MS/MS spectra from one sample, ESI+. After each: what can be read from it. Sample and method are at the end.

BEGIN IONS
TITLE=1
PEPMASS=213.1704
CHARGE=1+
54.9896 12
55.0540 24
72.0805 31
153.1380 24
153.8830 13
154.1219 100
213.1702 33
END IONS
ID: Ion formula probably C10H21N4O+. Estimated probability 0.85. Retention 4.1 min. Collision energy 35.
Structure candidates for C10H20N4O [M+H]+, most likely first: CCC=CC(=O)NCCCCNC(=N)N (in silico) (0.07); C=C(C)CC(=O)NCCCCNC(=N)N (in silico) (0.03); none of these (0.90)
Peaks: 55.0540 = C4H7+ (loss of C6H14N4O); 72.0805 = C4H10N+ (loss of C6H11N3O); 153.1380 = C9H17N2+ (loss of CH4N2O); 154.1219 = C9H16NO+ (loss of CH5N3); 213.1702 = C10H21N4O+ (precursor)

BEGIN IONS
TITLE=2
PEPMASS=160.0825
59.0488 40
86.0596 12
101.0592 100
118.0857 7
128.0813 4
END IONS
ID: Formula: undetermined. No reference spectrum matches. The spectrum may be mixed. Retention 4.2 min. Collision energy 35.

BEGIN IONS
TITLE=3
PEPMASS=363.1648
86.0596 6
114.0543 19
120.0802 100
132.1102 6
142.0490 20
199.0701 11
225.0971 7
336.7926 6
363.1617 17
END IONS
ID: Ion formula probably C17H23N4O5+. Estimated probability 0.56. Retention 4.2 min. Collision energy 35.
Peaks: 86.0596 = C4H8NO+; 114.0543 = C5H8NO2+; 120.0802 = C8H10N+; 142.0490 = C6H8NO3+; 199.0701 = C8H11N2O4+ (loss of C9H12N2O); 225.0971 = C9H13N4O3+ (loss of C8H10O2); 363.1617 = C17H23N4O5+ (precursor)

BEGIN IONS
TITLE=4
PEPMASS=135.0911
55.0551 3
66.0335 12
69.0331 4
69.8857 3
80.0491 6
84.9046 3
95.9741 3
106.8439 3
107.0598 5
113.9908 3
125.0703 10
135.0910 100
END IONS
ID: Likely formula C8H10N2 ([M+H]+, ion C8H11N2+). Retention 4.2 min. Collision energy 35.

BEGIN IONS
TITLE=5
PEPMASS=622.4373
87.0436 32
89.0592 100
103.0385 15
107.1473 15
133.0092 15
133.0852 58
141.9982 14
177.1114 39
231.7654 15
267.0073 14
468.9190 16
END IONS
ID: Formula: undetermined. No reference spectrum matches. The spectrum may be mixed. Retention 4.2 min. Collision energy 35.

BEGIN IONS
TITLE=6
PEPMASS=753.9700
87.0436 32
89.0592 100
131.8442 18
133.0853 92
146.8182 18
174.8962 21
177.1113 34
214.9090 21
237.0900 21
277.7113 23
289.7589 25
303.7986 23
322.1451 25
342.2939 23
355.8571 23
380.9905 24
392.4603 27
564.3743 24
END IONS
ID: Formula: undetermined. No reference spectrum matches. The spectrum may be mixed. Retention 4.3 min. Collision energy 35.

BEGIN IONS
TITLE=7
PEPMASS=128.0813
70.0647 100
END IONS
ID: Likely formula C5H9N3O ([M+H]+, ion C5H10N3O+). This scan alone may not settle the call. Estimated probability 0.80. The spectrum may be mixed. Retention 4.3 min. Collision energy 35.
Structure candidates for C5H9N3O [M+H]+, most likely first: 2-imino-1,5-dimethylimidazolidin-4-one, CC1C(=O)NC(=N)N1C (0.13); none of these (0.87)
Peaks: 70.0647 = C4H8N+ (loss of CH2N2O)

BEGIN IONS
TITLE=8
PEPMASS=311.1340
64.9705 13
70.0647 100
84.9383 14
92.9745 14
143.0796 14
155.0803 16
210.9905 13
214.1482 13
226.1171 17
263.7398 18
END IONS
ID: Formula: undetermined. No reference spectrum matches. Retention 4.4 min. Collision energy 35.

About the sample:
Organism: Homo sapiens
MS platform: Obitrap ID-X Tribrid
Study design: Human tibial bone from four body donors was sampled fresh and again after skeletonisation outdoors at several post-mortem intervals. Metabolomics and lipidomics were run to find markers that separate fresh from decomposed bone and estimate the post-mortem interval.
Time: 834 days post-mortem
Material: tibial bone
Method: HILIC, positive ESI, metabolomics
Clinical group: deceased body donor
Decomposition stage: Skeletonised
Title: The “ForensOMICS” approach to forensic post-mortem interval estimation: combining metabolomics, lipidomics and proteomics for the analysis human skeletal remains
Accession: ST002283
